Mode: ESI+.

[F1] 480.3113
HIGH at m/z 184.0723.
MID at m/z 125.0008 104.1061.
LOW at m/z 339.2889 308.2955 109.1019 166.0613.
The ion is C23H47NO7P+. A better scan would help confirm this. Observed at 35.7 min.

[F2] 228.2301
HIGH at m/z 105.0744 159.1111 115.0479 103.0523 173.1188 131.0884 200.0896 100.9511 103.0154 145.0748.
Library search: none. No confident formula. Observed at 35.9 min.

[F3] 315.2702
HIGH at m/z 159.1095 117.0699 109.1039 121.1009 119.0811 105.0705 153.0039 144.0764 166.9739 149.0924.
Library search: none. No confident formula. Low-mass fragments fit 117.0699 C9H9+, 105.0705 C8H9+. Observed at 36.0 min.

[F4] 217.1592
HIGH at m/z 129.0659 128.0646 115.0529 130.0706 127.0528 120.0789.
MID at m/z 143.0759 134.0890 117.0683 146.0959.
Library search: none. No confident formula. Observed at 36.1 min.

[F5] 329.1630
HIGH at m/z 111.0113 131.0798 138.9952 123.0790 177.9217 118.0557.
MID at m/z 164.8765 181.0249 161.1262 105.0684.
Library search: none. No confident formula. Observed at 36.2 min.

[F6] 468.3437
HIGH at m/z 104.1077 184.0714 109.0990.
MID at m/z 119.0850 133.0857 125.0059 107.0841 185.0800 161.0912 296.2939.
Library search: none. No confident formula. Low-mass fragments fit 119.0850 C9H11+, 104.1077 C5H14NO+. Possible markers: 104.1077 (choline). Observed at 36.3 min.

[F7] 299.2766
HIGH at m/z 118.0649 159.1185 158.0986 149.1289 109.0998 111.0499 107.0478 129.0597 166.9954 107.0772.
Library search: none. No confident formula. Observed at 36.3 min.

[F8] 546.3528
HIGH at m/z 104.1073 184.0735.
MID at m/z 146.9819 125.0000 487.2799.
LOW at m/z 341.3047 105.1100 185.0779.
Best ion formula, uncertain: C26H54NNaO7P+. Likely class: Glycerophospholipids. (p = 0.72). Observed at 36.3 min.
Annotated peaks: 104.1073 C5H14NO+ | 146.9819 C2H5NaO4P+ | 341.3047 C21H41O3+ | 487.2799 C23H45NaO7P+ (C3H9N lost)

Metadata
Listed for the study as a whole: rat, mouse
MS platform: 6530 QTOF/MS
Preparation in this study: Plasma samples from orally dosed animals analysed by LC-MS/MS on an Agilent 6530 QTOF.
Material: plasma
Time: 1 h
Data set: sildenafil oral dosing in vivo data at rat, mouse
